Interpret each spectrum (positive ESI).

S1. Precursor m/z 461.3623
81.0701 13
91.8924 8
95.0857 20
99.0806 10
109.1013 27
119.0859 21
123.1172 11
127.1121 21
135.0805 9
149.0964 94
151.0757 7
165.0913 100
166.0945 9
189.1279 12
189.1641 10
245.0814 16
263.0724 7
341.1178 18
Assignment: Best ion formula, uncertain: C29H49O4+. (p = 0.73). Retention time: 5.2 min.
Ranked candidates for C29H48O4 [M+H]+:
13'-carboxy-alpha-tocopherol, Cc1c(C)c2c(c(C)c1O)CCC(C)(CCCC(C)CCCC(C)CCCC(C)C(=O)O)O2 (30%)
CCCC(Oc1c(C)c(C)c2c(c1C)CCC(C)(CCCC(C)CCCC(C)C)O2)C(=O)O (3%)
other (67%)
Fragment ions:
189.1641 C14H21+
189.1279 C13H17O+
165.0913 C10H13O2+
151.0757 C9H11O2+
149.0964 C10H13O+
135.0805 C9H11O+
127.1121 C8H15O+
123.1172 C9H15+
119.0859 C9H11+
109.1013 C8H13+
99.0806 C6H11O+
95.0857 C7H11+
81.0701 C6H9+

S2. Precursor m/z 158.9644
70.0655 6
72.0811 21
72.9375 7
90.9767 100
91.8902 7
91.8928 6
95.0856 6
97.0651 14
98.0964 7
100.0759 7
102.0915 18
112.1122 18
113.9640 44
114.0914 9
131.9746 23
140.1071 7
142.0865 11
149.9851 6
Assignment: Reads as inorganic or metal-containing ion. This scan alone may not settle the call. (p = 0.78). Retention time: 5.3 min.

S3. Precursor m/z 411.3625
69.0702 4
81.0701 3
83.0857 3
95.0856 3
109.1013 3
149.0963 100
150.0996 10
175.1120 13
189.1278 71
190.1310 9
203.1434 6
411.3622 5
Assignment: Tentatively CC(C)=CCCC(C)CCCC(C)=CCCC1(C)CCc2cc(C)c(C)c(C)c2O1 or a related isomer (C29H46O, [M+H]+). Class: Prenol lipids. (p = 0.51). Retention time: 5.3 min.
Ranked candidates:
CC(C)=CCCC(C)CCCC(C)=CCCC1(C)CCc2cc(C)c(C)c(C)c2O1 as [M+H]+ (9%)
CC(C)=CCCC(C)CCCC(C)CCCC1(C)CCc2c(C)c(O)c(C)c(C)c2O1 as [M+H-H2O]+ (6%)
CC(C)=CCCC(C)CCCC(C)=CCCC1(C)CCc2c(C)cc(C)c(C)c2O1 as [M+H]+ (in silico) (3%)
other (82%)
Fragment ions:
411.3622 C29H47O+ (precursor)
203.1434 C14H19O+
189.1278 C13H17O+
175.1120 C12H15O+
149.0963 C10H13O+

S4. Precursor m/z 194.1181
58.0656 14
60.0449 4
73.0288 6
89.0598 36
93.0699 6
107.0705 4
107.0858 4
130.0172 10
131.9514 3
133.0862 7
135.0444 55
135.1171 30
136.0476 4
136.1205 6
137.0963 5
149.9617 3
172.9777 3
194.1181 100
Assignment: Best ion formula, uncertain: C11H16NO2+. (p = 0.80). Retention time: 5.3 min.
Ranked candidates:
(3-carboxyphenyl)methyl-trimethylazanium, C[N+](C)(C)Cc1cccc(C(=O)O)c1 as [M]+ (30%)
(4-carboxyphenyl)methyl-trimethylazanium, C[N+](C)(C)Cc1ccc(C(=O)O)cc1 as [M]+ (17%)
1,3-Benzodioxolylbutanamine, CCC(N)Cc1ccc2c(c1)OCO2 as [M+H]+ (7%)
other (46%)
Fragment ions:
194.1181 C11H16NO2+ (precursor)
137.0963 C9H13O+ loss of C2H3NO
135.1171 C10H15+ loss of CHNO2
135.0444 C8H7O2+ loss of C3H9N
107.0858 C8H11+ loss of C3H5NO2
93.0699 C7H9+
73.0288 C3H5O2+
60.0449 C2H6NO+
58.0656 C3H8N+

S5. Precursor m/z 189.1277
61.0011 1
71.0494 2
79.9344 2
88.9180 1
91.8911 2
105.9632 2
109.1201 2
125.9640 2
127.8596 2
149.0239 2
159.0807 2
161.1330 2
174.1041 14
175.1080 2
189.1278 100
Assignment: C13H17O+; most likely C13H16O as [M+H]+. No structure assigned. (p = 0.81). Retention time: 5.3 min.
Ranked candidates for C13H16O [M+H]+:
4-ethylidene-1-methylspiro[4.5]deca-1,9-dien-3-one, CC=C1C(=O)C=C(C)C12C=CCCC2 (17%)
2,6,7,8-tetramethyl-2H-chromene, Cc1cc2c(c(C)c1C)OC(C)C=C2 (14%)
4,4,5,8-tetramethylchromene, Cc1ccc(C)c2c1OC=CC2(C)C (12%)
other (57%)
Fragment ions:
189.1278 C13H17O+ (precursor)
174.1041 C12H14O+•
161.1330 C12H17+ loss of CO
159.0807 C11H11O+ loss of C2H6
71.0494 C4H7O+

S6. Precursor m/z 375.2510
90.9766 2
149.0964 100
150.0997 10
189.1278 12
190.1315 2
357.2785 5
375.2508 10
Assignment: C21H36NaO4+; most likely C21H36O4 as [M+Na]+. No structure assigned. This scan alone may not settle the call. (p = 0.71). Retention time: 5.3 min.
Fragment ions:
375.2508 C21H36NaO4+ (precursor)
189.1278 C13H17O+
149.0964 C10H13O+

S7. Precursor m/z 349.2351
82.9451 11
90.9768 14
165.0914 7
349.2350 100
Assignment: Best ion formula, uncertain: C19H34NaO4+. Possibly formed in the source. Retention time: 5.3 min.

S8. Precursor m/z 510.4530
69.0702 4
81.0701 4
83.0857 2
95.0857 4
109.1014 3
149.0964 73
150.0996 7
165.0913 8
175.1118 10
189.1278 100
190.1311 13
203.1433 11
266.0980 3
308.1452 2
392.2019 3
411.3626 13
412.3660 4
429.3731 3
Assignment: By mass alone: 149.0964 C10H13O+. Candidate ion formulas, none certain: C31H60NO4+, score 0.42. Retention time: 5.3 min.

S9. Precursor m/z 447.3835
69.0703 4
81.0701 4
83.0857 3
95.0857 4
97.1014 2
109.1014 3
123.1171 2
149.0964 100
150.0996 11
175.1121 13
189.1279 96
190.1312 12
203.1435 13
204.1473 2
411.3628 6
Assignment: C29H51O3+; most likely C29H50O3 as [M+H]+. No structure assigned. (p = 0.83). Retention time: 5.3 min.
Ranked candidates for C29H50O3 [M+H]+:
Tocopherylquinone, CC1=C(C)C(=O)C(CCC(C)(O)CCCC(C)CCCC(C)CCCC(C)C)=C(C)C1=O (30%)
Cc1c(C)c2c(c(C)c1O)CCC(C)(CCCC(C)CCCC(C)CCCC(C)(C)O)O2 (8%)
Cc1c(C)c2c(c(C)c1O)CCC(C)(CCCC(C)CCCC(C)CCC(O)C(C)C)O2 (3%)
Cc1cc(C)c2c(c1C)OC(C)(CCCC(C)CCCC(C)(O)CCCC(C)(C)O)CC2 (in silico) (3%)
other (56%)
Fragment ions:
411.3628 C29H47O+ loss of 2 H2O
203.1435 C14H19O+
189.1279 C13H17O+
175.1121 C12H15O+
149.0964 C10H13O+
95.0857 C7H11+
69.0703 C5H9+

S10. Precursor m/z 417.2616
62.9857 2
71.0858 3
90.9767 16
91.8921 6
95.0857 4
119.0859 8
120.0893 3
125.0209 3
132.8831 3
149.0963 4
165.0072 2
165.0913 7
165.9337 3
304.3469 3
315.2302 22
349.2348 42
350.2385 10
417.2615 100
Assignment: C23H38NaO5+; most likely C23H38O5 as [M+Na]+. No structure assigned. (p = 0.84). Retention time: 5.3 min.
Ranked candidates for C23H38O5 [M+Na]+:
Gemeprost, CCCCC(C)(C)C(O)C=CC1C(O)CC(=O)C1CCCCC=CC(=O)OC (30%)
COC1CC2(CCC3(O2)C(C)CC(OC(C)=O)C2C(C)(C)CCCC23C)CO1 (5%)
other (65%)
Fragment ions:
417.2615 C23H38NaO5+ (precursor)
349.2348 C19H34NaO4+ loss of C4H4O
315.2302 C19H32NaO2+
165.0913 C10H13O2+
149.0963 C10H13O+
125.0209 C4H6NaO3+
119.0859 C9H11+
95.0857 C7H11+
71.0858 C5H11+

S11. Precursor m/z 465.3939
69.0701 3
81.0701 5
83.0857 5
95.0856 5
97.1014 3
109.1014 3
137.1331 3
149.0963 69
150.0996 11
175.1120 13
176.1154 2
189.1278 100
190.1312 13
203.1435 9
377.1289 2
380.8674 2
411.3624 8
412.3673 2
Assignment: C29H53O4+; most likely C29H52O4 as [M+H]+. No structure assigned. (p = 0.76). Retention time: 5.4 min.
Fragment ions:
411.3624 C29H47O+ loss of 3 H2O
203.1435 C14H19O+
189.1278 C13H17O+
175.1120 C12H15O+
149.0963 C10H13O+
95.0856 C7H11+
83.0857 C6H11+
81.0701 C6H9+

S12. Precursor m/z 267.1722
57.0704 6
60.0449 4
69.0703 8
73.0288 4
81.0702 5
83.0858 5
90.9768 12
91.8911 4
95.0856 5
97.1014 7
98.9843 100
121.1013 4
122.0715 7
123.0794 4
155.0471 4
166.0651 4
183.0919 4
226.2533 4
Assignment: [M+H]+ of C12H27O4P; best candidate, uncertain: Tributyl phosphate, CCCCOP(=O)(OCCCC)OCCCC. (p = 0.59). Retention time: 5.4 min.
Ranked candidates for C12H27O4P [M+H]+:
Tributyl phosphate, CCCCOP(=O)(OCCCC)OCCCC (59%)
Triisobutyl phosphate, CC(C)COP(=O)(OCC(C)C)OCC(C)C (6%)
other (35%)
Fragment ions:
155.0471 C4H12O4P+
98.9843 H4O4P+
97.1014 C7H13+
95.0856 C7H11+
83.0858 C6H11+
81.0702 C6H9+
69.0703 C5H9+
57.0704 C4H9+

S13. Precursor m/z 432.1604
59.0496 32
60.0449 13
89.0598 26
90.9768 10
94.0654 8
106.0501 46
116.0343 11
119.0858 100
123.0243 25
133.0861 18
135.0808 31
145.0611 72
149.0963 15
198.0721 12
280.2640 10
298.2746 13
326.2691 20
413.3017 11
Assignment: By mass alone: 149.0963 C10H13O+, 145.0611 C5H9N2O3+, 135.0808 C9H11O+, 133.0861 C6H13O3+, 119.0858 C9H11+, 116.0343 C4H6NO3+, 106.0501 C3H8NO3+, 94.0654 C6H8N+, 89.0598 C4H9O2+, 60.0449 C2H6NO+, 59.0496 C3H7O+. Retention time: 5.4 min.

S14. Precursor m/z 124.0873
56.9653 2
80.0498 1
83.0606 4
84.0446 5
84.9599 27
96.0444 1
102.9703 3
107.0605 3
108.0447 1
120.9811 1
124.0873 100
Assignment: Best ion formula, uncertain: C6H10N3+. Possibly formed in the source. Retention time: 5.4 min.

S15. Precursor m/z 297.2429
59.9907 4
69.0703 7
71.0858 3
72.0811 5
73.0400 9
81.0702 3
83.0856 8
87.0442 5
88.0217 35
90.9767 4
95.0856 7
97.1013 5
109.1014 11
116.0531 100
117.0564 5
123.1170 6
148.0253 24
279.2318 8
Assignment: Ion formula C18H33O3+; adduct and structure open. Much of the strong signal is not assigned to this ion. Retention time: 5.4 min.

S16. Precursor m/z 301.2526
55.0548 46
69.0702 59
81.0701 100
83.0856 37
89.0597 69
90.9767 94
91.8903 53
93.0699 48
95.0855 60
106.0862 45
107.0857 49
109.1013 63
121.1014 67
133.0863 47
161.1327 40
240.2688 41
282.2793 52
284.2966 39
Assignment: Best ion formula, uncertain: C21H33O+. (p = 0.87). Retention time: 5.4 min.
Ranked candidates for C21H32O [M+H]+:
Allylestrenol, C=CCC1(O)CCC2C3CCC4=CCCCC4C3CCC21C (47%)
CCC1=CCC2C3CC=C4CC(O)CCC4(C)C3CCC12C (6%)
CCC12CCC(C)=CC1=CCC1C2CCC2(C)C(O)CCC12 (5%)
other (42%)
Fragment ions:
161.1327 C12H17+
121.1014 C9H13+
109.1013 C8H13+
107.0857 C8H11+
95.0855 C7H11+
93.0699 C7H9+
83.0856 C6H11+
81.0701 C6H9+
69.0702 C5H9+
55.0548 C4H7+

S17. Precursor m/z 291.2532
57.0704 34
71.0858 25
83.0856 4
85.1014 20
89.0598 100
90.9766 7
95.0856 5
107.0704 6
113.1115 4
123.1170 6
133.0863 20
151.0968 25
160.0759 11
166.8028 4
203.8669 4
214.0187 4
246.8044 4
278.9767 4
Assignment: Tentatively 2-[2-(2-decoxyethoxy)ethoxy]ethanol, CCCCCCCCCCOCCOCCOCCO or a related isomer (C16H34O4, [M+H]+). (p = 0.52). Retention time: 5.4 min.
Ranked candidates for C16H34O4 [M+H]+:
2-[2-(2-decoxyethoxy)ethoxy]ethanol, CCCCCCCCCCOCCOCCOCCO (52%)
2-[2-(2-decan-2-yloxyethoxy)ethoxy]ethanol, CCCCCCCCC(C)OCCOCCOCCO (4%)
other (44%)
Fragment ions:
151.0968 C6H15O4+
123.1170 C9H15+
107.0704 C4H11O3+
95.0856 C7H11+
85.1014 C6H13+
83.0856 C6H11+
71.0858 C5H11+
57.0704 C4H9+

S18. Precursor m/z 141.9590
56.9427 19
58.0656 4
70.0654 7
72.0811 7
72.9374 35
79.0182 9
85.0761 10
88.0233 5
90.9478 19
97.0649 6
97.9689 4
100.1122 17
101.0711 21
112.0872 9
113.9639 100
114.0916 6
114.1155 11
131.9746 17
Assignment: Reads as inorganic or metal-containing ion. (p = 0.80). Retention time: 5.4 min.

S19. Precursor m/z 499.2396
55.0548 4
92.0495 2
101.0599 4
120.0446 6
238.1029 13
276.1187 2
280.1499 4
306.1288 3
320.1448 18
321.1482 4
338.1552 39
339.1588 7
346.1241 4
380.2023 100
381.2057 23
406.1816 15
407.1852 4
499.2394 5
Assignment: [M+H]+ of C31H31FN2O3, probably CC(C)c1c(C(=O)Nc2ccccc2)c(-c2ccccc2)c(-c2ccc(F)cc2)n1CCCCC(=O)O. (p = 0.74). Retention time: 5.4 min.
Ranked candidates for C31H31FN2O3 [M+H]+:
CC(C)c1c(C(=O)Nc2ccccc2)c(-c2ccccc2)c(-c2ccc(F)cc2)n1CCCCC(=O)O (74%)
other (26%)
Fragment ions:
499.2394 C31H32FN2O3+ (precursor)
238.1029 C16H13FN+
120.0446 C7H6NO+

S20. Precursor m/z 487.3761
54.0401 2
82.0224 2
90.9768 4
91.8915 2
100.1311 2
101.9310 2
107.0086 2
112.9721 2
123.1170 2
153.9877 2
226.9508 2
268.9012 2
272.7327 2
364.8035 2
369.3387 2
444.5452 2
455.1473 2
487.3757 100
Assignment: Best ion formula, uncertain: C29H52NaO4+. This ion alone may not settle the call. Retention time: 5.5 min.

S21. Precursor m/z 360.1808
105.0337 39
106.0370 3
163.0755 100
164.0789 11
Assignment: [M+NH4]+ of C20H22O5; best candidate, uncertain: Di(propylene glycol) dibenzoate, CC(COCC(C)OC(=O)c1ccccc1)OC(=O)c1ccccc1. (p = 0.63). Retention time: 5.5 min.
Ranked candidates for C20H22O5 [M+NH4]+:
Di(propylene glycol) dibenzoate, CC(COCC(C)OC(=O)c1ccccc1)OC(=O)c1ccccc1 (63%)
2-(2-benzoyloxypropoxy)propyl benzoate, CC(COC(=O)c1ccccc1)OCC(C)OC(=O)c1ccccc1 (14%)
2-(1-benzoyloxypropan-2-yloxy)propyl benzoate, CC(COC(=O)c1ccccc1)OC(C)COC(=O)c1ccccc1 (6%)
3-(3-benzoyloxypropoxy)propyl benzoate, O=C(OCCCOCCCOC(=O)c1ccccc1)c1ccccc1 (4%)
other (13%)
Fragment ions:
163.0755 C10H11O2+
105.0337 C7H5O+

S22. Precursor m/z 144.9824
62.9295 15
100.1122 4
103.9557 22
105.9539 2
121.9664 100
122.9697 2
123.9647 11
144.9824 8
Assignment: Reads as inorganic or metal-containing ion. (p = 0.80). Retention time: 5.5 min.

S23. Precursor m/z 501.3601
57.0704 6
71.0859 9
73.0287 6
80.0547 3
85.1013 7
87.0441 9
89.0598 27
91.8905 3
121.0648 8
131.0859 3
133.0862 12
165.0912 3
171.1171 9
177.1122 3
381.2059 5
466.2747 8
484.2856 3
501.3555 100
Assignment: By mass alone: 171.1171 C13H15+, 133.0862 C6H13O3+, 131.0859 C10H11+, 121.0648 C8H9O+, 89.0598 C4H9O2+, 87.0441 C4H7O2+, 85.1013 C6H13+, 73.0287 C3H5O2+, 71.0859 C5H11+, 57.0704 C4H9+. Retention time: 5.5 min.

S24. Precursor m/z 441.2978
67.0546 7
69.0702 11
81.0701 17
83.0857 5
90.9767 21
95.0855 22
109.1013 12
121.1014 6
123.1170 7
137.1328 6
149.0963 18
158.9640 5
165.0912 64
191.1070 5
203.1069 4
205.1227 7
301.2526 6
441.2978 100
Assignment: Best ion formula, uncertain: C26H42NaO4+. (p = 0.51). Retention time: 5.5 min.
Ranked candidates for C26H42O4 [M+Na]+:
11'-Carboxy-alpha-chromanol, Cc1c(C)c2c(c(C)c1O)CCC(C)(CCCC(C)CCCC(C)CCC(=O)O)O2 (29%)
Cc1c(C)c2c(c(C)c1OCOCO)CCC(C)(C=CCC(C)CCCC(C)C)O2 (11%)
other (60%)
Fragment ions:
441.2978 C26H42NaO4+ (precursor)
301.2526 C21H33O+
205.1227 C13H17O2+
203.1069 C13H15O2+
191.1070 C12H15O2+
165.0912 C10H13O2+
149.0963 C10H13O+
137.1328 C10H17+
123.1170 C9H15+
121.1014 C9H13+
109.1013 C8H13+
95.0855 C7H11+
83.0857 C6H11+
81.0701 C6H9+
69.0702 C5H9+
67.0546 C5H7+

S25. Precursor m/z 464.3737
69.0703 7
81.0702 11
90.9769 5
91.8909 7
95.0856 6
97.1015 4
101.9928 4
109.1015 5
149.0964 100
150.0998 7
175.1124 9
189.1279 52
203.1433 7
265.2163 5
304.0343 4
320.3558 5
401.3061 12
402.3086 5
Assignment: C28H50NO4+; most likely C28H46O4 as [M+NH4]+. No structure assigned. Class: Prenol lipids. (p = 0.72). Retention time: 5.5 min.
Fragment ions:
401.3061 C26H41O3+ loss of C2H9NO
265.2163 C17H29O2+
203.1433 C14H19O+
189.1279 C13H17O+
175.1124 C12H15O+
149.0964 C10H13O+
109.1015 C8H13+
97.1015 C7H13+
95.0856 C7H11+
81.0702 C6H9+
69.0703 C5H9+

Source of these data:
Source: Homo sapiens
Instrument: Q Exactive
Study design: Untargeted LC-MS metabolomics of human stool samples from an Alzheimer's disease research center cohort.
Run details: material: stool
Title: U19 Stanford ADRC Samples
Repository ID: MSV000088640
